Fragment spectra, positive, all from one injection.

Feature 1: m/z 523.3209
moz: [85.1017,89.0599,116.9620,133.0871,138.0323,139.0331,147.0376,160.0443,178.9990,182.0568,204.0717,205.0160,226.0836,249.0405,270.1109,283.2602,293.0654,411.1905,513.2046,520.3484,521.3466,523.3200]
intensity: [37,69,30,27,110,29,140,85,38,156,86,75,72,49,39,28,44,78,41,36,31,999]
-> Low-mass fragments fit 89.0599 C4H9O2+, 85.1017 C6H13+. Possible markers: 89.0599 (polyethylene glycol unit). Formula: undetermined. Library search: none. Retention time: 7.5 min.

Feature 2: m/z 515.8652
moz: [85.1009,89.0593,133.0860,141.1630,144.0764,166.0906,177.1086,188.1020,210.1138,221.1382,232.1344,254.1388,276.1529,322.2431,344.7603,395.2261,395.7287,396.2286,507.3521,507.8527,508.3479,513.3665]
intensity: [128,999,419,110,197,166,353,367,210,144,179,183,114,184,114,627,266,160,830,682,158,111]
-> Low-mass fragments fit 144.0764 C5H10N3O2+, 141.1630 C10H21+, 133.0860 C6H13O3+, 89.0593 C4H9O2+, 85.1009 C6H13+. Possible markers: 133.0860 (polyethylene glycol unit), 89.0593 (polyethylene glycol unit). Formula: undetermined. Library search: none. Retention time: 7.5 min.

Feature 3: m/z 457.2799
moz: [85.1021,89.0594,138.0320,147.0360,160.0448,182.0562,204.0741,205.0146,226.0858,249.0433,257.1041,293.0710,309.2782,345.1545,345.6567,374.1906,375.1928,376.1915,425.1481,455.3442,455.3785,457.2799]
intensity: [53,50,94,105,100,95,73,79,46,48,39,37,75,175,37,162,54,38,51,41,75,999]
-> Low-mass fragments fit 89.0594 C4H9O2+. Possible markers: 89.0594 (polyethylene glycol unit). Formula: undetermined. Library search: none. Retention time: 7.6 min.

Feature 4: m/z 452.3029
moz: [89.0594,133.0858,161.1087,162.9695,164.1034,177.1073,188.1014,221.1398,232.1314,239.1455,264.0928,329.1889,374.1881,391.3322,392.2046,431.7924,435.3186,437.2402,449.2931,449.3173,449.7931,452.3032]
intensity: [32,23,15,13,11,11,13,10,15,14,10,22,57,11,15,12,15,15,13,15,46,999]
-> Low-mass fragments fit 133.0858 C6H13O3+, 89.0594 C4H9O2+. Possible markers: 133.0858 (polyethylene glycol unit), 89.0594 (polyethylene glycol unit). Formula: undetermined. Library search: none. Retention time: 7.6 min.

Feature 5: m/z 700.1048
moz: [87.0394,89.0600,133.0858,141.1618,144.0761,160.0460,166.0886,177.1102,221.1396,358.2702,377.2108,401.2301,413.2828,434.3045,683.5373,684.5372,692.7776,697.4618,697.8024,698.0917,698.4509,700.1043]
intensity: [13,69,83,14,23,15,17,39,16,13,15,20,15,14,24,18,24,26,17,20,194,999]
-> Low-mass fragments fit 144.0761 C5H10N3O2+, 133.0858 C6H13O3+, 89.0600 C4H9O2+. Possible markers: 133.0858 (polyethylene glycol unit), 89.0600 (polyethylene glycol unit). Formula: undetermined. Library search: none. Retention time: 7.7 min.

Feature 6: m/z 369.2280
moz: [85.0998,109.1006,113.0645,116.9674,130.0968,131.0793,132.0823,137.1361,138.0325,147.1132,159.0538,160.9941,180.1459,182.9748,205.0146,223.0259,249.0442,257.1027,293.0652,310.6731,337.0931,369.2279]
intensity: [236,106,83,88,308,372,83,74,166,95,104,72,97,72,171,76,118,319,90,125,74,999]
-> Low-mass fragments fit 130.0968 C5H12N3O+, 109.1006 C8H13+. Formula: undetermined. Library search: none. Retention time: 7.7 min.

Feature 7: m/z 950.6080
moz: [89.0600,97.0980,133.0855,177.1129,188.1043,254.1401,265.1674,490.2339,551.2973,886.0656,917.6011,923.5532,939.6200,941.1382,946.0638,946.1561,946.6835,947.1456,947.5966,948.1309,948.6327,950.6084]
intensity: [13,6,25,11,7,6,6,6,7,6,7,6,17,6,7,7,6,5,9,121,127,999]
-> Low-mass fragments fit 133.0855 C6H13O3+, 89.0600 C4H9O2+. Possible markers: 133.0855 (polyethylene glycol unit). Formula: undetermined. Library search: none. Retention time: 7.8 min.

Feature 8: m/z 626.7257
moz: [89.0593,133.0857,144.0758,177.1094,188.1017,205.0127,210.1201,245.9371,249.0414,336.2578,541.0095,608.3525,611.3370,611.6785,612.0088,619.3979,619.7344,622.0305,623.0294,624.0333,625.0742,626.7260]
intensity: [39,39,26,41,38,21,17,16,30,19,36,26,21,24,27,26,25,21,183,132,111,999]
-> Low-mass fragments fit 144.0758 C5H10N3O2+, 133.0857 C6H13O3+, 89.0593 C4H9O2+. Possible markers: 133.0857 (polyethylene glycol unit), 89.0593 (polyethylene glycol unit). Formula: undetermined. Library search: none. Retention time: 7.8 min.

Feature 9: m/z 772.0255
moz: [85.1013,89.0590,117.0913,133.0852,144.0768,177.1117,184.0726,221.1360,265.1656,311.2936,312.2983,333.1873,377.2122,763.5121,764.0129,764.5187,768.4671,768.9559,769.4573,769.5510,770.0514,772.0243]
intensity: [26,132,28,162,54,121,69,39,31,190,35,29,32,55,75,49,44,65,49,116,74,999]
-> Low-mass fragments fit 117.0913 C6H13O2+, 89.0590 C4H9O2+, 85.1013 C6H13+. Possible markers: 89.0590 (polyethylene glycol unit). Formula: undetermined. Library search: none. Retention time: 7.9 min.

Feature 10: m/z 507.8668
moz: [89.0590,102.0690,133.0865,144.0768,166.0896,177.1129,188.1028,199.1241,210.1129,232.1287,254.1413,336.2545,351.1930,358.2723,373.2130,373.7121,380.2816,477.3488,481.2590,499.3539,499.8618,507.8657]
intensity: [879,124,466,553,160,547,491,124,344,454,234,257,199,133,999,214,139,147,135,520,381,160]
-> Low-mass fragments fit 89.0590 C4H9O2+. Possible markers: 89.0590 (polyethylene glycol unit). Formula: undetermined. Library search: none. Retention time: 8.1 min.

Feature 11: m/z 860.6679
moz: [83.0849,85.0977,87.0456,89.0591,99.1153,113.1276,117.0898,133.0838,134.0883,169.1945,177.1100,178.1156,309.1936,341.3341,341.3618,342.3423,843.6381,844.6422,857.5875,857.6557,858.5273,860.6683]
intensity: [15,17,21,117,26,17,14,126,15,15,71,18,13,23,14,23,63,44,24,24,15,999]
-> Best ion formula, uncertain: C44H94NO14+. This ion alone may not settle the call. Retention time: 8.2 min.

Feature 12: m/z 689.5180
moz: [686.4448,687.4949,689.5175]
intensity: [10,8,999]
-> The ion is C36H74NaO10+. This ion alone may not settle the call. Retention time: 8.2 min.

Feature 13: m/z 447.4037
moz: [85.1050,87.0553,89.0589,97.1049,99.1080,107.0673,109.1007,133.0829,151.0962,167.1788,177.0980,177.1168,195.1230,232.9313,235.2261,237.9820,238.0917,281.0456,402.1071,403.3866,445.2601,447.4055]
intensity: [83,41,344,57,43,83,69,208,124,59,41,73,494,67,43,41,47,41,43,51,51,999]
ion: [null,null,null,null,null,null,"C8H13+",null,"C6H15O4+","C12H23+",null,null,"C8H19O5+",null,null,null,null,null,null,null,null,"C26H55O5+ (precursor)"]
-> Best ion formula, uncertain: C26H55O5+. (p = 0.58). Retention time: 8.4 min.
Candidates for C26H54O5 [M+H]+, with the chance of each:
0.27 2-[2-[2-(2-octadecoxyethoxy)ethoxy]ethoxy]ethanol, CCCCCCCCCCCCCCCCCCOCCOCCOCCOCCO
0.73 none of these

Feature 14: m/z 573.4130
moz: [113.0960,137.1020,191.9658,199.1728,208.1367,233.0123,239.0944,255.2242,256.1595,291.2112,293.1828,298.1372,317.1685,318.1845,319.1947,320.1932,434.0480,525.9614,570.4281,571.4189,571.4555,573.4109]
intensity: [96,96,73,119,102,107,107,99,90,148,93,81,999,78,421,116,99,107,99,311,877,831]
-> Best ion formula, uncertain: C33H58NaO6+. A better scan would help confirm this. Some main peaks are unassigned, so the spectrum may be mixed. Retention time: 8.5 min.

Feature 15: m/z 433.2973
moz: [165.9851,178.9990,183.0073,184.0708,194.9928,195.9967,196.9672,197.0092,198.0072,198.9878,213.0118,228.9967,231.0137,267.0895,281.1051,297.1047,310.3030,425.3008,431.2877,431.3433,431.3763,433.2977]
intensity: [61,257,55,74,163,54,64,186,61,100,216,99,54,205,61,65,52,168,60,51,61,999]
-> Formula: undetermined. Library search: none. Retention time: 8.6 min.
